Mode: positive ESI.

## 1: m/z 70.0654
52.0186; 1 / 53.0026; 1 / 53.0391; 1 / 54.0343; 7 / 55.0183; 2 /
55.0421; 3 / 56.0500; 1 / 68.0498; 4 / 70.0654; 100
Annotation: Likely formula C4H7N ([M+H]+, ion C4H8N+). (p = 0.99). Elutes at 6.7 min.
Assigned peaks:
- 53.0391 C4H5+ (NH3 lost)
- 54.0343 C3H4N+ (CH4 lost)
- 56.0500 C3H6N+ (CH2 lost)
- 70.0654 precursor
Structure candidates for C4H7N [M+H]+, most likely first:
- 1-Pyrroline, C1=NCCC1 0.15
- 2-methylcyclopropan-1-imine, CC1CC1=N 0.04
- something else 0.81

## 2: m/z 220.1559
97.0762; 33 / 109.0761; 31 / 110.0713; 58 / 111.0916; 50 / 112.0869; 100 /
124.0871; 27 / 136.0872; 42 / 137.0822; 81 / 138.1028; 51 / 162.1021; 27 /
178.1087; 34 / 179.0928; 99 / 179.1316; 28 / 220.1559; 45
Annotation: Tentative composition C11H18N5+. (p = 0.52). Elutes at 7.5 min.
Assigned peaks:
- 97.0762 C5H9N2+
- 109.0761 C6H9N2+
- 110.0713 C5H8N3+
- 111.0916 C6H11N2+
- 112.0869 C5H10N3+
- 124.0871 C6H10N3+ (C5H8N2 lost)
- 136.0872 C7H10N3+ (C4H8N2 lost)
- 137.0822 C6H9N4+ (C5H9N lost)
- 138.1028 C7H12N3+ (C4H6N2 lost)
- 162.1021 C9H12N3+ (C2H6N2 lost)
- 178.1087 C8H12N5+ (C3H6 lost)
- 220.1559 precursor

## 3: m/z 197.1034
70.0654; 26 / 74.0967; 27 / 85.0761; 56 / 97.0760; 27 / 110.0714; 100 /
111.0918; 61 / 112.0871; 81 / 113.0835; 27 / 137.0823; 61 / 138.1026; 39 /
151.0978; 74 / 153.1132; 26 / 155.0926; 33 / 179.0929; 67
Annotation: Tentative composition C8H13N4O2+. (p = 0.54). Elutes at 7.5 min.
Assigned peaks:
- 70.0654 C4H8N+
- 85.0761 C4H9N2+
- 97.0760 C5H9N2+
- 110.0714 C5H8N3+ (C3H5NO2 lost)
- 111.0918 C6H11N2+ (C2H2N2O2 lost)
- 112.0871 C5H10N3+ (C3H3NO2 lost)
- 137.0823 C6H9N4+ (C2H4O2 lost)
- 138.1026 C7H12N3+ (CHNO2 lost)
- 151.0978 C7H11N4+ (CH2O2 lost)
- 153.1132 C7H13N4+ (CO2 lost)
- 155.0926 C6H11N4O+ (C2H2O lost)
- 179.0929 C8H11N4O+ (H2O lost)

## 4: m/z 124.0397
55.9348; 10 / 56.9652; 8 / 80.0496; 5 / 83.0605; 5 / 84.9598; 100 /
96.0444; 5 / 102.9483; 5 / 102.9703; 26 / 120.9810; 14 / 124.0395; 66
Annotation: Tentative composition C6H6NO2+. The call may need more than this one scan. Some main peaks are unassigned, so the spectrum may be mixed. Elutes at 8.2 min.

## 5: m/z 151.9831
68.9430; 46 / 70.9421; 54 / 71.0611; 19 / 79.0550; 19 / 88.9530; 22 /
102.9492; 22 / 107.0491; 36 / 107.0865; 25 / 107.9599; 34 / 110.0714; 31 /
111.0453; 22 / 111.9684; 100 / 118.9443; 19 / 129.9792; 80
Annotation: Likely inorganic or metal-containing ion. A better scan would help confirm this. (p = 0.78). Elutes at 8.2 min.

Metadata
Organism: Mus musculus
MS platform: Q Exactive
Method: RPLC positive mode Q Exactive
Genotype: Ldlr knockout
Health: healthy
Time: age 14 weeks
Medium: high-fat diet
Treatment: air (control)
Material: feces
Project: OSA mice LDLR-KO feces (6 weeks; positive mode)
